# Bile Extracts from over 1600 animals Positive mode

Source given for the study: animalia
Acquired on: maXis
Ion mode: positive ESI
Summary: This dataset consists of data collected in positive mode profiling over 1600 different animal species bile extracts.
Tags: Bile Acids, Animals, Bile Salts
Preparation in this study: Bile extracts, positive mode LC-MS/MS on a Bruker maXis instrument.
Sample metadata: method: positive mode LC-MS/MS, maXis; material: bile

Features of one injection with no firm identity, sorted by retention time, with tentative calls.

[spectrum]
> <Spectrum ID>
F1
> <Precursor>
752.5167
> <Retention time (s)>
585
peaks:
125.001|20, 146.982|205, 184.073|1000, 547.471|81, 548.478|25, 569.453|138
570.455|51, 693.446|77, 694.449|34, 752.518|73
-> A weak lead: PC 34:5, C42H74NO8P, [M+H]+.

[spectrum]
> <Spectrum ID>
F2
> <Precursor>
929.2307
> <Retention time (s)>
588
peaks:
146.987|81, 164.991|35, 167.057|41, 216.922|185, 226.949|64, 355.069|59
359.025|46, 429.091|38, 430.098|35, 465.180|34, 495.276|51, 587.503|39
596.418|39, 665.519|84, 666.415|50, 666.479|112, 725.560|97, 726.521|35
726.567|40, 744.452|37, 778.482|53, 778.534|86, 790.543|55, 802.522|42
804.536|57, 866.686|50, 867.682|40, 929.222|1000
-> Likely siloxane background ion. A better scan would help confirm this.

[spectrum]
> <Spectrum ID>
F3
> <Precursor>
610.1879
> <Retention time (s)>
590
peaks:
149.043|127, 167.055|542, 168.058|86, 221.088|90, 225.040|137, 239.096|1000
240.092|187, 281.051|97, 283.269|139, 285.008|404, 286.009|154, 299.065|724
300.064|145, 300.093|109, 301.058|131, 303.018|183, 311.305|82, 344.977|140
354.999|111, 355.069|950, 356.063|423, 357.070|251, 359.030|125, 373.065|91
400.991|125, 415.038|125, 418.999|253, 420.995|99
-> Likely siloxane background ion.

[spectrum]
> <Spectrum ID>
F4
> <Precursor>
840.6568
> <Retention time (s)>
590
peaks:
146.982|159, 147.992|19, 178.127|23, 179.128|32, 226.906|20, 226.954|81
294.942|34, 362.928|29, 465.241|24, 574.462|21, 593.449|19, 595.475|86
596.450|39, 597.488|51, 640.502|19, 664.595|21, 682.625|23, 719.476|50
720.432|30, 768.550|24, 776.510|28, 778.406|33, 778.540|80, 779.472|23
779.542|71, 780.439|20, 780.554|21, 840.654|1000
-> Best ion formula, uncertain: C48H90NO10+. A better scan would help confirm this.

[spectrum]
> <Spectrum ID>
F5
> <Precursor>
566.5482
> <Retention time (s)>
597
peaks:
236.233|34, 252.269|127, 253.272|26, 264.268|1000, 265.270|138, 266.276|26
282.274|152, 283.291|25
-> A weak lead: Cer 36:1;O2, C36H71NO3, [M+H]+. A better scan would help confirm this.

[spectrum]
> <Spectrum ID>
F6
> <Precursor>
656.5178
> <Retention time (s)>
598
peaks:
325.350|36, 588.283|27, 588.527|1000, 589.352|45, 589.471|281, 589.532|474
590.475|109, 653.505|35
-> Likely inorganic or metal-containing ion.

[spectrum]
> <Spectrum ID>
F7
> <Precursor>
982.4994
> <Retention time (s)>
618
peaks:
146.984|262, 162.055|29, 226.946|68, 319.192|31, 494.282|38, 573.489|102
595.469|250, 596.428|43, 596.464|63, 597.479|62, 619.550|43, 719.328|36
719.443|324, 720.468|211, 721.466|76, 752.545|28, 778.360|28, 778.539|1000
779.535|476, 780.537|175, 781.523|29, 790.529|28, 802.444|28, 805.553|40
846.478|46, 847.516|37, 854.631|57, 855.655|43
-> Best ion formula, uncertain: C47H77NNaO19+. This ion alone may not settle the call.

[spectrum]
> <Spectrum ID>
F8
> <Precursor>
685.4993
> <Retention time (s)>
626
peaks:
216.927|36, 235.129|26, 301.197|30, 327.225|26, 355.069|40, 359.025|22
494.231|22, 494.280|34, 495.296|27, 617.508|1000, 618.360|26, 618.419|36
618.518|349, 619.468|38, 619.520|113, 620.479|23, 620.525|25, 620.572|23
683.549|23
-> Likely inorganic or metal-containing ion. A better scan would help confirm this.

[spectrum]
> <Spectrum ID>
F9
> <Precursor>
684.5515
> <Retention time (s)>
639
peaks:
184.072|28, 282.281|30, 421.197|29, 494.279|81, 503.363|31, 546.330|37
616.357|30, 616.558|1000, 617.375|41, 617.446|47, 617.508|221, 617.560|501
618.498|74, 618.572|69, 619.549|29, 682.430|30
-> Likely inorganic or metal-containing ion.

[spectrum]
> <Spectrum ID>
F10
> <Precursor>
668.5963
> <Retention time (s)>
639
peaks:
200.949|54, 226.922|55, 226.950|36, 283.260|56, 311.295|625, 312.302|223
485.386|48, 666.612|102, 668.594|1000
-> Best ion formula, uncertain: C44H78NO3+. A better scan would help confirm this.

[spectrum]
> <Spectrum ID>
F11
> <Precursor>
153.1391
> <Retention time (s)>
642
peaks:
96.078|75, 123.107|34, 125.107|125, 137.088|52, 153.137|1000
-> Precursor loses C2H4 to 125.107. Best ion formula, uncertain: C9H17N2+.

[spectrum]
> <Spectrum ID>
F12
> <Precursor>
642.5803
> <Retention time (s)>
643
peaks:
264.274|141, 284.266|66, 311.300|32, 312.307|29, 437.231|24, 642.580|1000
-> Best ion formula, uncertain: C42H76NO3+.

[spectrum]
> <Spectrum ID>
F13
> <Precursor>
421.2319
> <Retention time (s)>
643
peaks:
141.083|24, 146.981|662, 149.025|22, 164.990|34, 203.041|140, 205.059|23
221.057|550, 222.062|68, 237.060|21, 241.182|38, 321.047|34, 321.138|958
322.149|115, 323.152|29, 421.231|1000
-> C18H39NaO7P+; most likely C18H39O7P as [M+Na]+. No structure assigned.

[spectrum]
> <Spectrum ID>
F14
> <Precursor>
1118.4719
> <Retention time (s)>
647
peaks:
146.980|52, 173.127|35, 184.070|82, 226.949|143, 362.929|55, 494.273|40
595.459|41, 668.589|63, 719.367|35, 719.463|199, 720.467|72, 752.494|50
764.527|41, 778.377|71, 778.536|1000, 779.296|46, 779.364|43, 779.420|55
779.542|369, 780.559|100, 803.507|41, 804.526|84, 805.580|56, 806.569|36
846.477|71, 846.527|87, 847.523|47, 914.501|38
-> Best ion formula, uncertain: C45H83N7O17P3S+.

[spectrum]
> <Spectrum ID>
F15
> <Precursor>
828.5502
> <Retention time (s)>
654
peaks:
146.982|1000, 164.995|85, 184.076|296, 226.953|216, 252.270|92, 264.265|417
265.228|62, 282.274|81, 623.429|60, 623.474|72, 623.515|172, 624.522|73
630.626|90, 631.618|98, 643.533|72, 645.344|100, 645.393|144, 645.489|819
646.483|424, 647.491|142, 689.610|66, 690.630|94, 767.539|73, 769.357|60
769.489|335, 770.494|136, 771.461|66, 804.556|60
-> Best ion formula, uncertain: C46H80NNaO8P+.
